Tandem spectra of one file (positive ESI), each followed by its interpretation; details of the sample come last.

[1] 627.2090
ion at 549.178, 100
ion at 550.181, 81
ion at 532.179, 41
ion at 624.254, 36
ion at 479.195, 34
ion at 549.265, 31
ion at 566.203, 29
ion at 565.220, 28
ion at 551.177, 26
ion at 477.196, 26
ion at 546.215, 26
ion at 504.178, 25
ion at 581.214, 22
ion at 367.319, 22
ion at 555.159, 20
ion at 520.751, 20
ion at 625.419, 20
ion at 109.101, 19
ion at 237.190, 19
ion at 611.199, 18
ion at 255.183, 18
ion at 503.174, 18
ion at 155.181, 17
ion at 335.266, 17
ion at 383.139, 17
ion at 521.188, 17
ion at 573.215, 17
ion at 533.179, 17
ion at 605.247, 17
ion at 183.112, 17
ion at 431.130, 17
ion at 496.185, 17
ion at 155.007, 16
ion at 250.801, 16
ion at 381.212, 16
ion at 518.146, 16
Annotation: Low-mass fragments fit 155.181 C11H23+. No formula scored well. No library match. Retention 7.3 min.

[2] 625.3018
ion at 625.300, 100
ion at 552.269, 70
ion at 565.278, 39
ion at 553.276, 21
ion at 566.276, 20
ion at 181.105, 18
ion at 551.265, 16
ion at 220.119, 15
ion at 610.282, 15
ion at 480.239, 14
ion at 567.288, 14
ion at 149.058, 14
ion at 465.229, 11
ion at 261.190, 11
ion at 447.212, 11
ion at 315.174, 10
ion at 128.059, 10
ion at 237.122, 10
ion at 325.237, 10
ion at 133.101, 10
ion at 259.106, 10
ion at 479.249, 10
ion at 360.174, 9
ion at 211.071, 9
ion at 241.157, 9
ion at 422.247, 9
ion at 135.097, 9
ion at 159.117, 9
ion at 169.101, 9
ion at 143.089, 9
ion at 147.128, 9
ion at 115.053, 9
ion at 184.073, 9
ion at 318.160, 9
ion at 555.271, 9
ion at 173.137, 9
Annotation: Mass differences fit C2H4O2 to 565.278. Low-mass fragments fit 169.101 C13H13+, 159.117 C12H15+, 133.101 C10H13+. No formula scored well. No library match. Retention 7.5 min.

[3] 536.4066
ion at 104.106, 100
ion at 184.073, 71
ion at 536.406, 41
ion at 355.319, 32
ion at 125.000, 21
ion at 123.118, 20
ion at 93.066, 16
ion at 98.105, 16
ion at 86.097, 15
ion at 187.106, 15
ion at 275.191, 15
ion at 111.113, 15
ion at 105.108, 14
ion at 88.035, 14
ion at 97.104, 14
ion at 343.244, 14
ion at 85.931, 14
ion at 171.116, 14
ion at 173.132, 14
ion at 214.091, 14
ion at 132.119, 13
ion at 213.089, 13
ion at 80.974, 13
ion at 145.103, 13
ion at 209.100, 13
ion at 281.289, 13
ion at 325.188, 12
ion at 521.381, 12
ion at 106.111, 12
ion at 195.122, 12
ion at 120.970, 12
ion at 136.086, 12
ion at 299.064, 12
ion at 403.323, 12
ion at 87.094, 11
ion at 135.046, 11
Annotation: Ion formula C28H59NO6P+; adduct and structure open. Retention 7.5 min.

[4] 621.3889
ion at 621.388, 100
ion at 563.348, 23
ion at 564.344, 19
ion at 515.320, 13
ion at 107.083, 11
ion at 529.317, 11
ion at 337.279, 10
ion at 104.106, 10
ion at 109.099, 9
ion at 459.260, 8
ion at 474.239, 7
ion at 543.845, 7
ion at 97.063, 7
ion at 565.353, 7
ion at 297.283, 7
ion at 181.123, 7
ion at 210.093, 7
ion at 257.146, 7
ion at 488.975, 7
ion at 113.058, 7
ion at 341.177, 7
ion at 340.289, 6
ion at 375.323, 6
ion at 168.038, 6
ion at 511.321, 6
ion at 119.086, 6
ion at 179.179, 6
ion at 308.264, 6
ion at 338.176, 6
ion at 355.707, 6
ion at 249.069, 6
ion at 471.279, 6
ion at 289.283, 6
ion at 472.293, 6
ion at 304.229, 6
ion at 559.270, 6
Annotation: Mass differences fit C12H20O10 to 297.283. Low-mass fragments fit 119.086 C9H11+, 104.106 C5H14NO+. Possible markers: 104.106 (choline). No formula scored well. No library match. Retention 8.1 min.

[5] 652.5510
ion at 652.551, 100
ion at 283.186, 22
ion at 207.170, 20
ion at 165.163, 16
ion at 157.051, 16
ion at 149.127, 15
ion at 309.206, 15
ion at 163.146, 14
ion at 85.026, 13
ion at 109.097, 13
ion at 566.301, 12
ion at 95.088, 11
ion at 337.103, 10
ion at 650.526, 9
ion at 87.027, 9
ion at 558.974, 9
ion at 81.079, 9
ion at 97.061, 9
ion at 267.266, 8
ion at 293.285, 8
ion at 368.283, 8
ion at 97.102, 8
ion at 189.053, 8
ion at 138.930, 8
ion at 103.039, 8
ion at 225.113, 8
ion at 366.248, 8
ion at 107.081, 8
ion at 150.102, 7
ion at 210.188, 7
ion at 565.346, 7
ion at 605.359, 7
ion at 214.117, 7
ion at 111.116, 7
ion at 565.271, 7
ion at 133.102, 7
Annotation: Ion formula probably C39H74NO6+. Retention 8.7 min.

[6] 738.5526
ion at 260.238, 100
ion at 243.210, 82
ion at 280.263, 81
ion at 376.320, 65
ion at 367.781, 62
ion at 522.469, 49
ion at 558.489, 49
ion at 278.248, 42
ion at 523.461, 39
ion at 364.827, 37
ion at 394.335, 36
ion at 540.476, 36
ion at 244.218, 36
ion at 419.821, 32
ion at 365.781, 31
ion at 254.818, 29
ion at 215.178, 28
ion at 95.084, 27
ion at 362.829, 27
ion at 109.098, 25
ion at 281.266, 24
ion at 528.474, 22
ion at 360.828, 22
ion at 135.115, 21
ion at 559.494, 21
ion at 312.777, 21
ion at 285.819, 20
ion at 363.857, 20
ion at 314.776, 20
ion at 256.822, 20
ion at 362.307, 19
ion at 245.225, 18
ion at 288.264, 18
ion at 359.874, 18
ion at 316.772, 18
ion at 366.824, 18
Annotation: Ion formula probably C42H76NO9+. Retention 9.5 min.
Peak assignments: m/z 215.178 C16H23+ | m/z 243.210 C18H27+ | m/z 245.225 C18H29+ | m/z 260.238 C18H30N+ | m/z 278.248 C18H32NO+ | m/z 280.263 C18H34NO+ | m/z 362.307 C23H40NO2+ | m/z 376.320 C24H42NO2+ | m/z 540.476 C36H62NO2+ loss of C6H14O7 | m/z 558.489 C36H64NO3+ loss of C6H12O6

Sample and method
Source: Porites
Acquired on: maXis
Study design: Coral (Porites) samples were collected to allow 3D visualization of the coral metabolome.
Material: coral tissue
Data set: 3D Coral Metabolomics
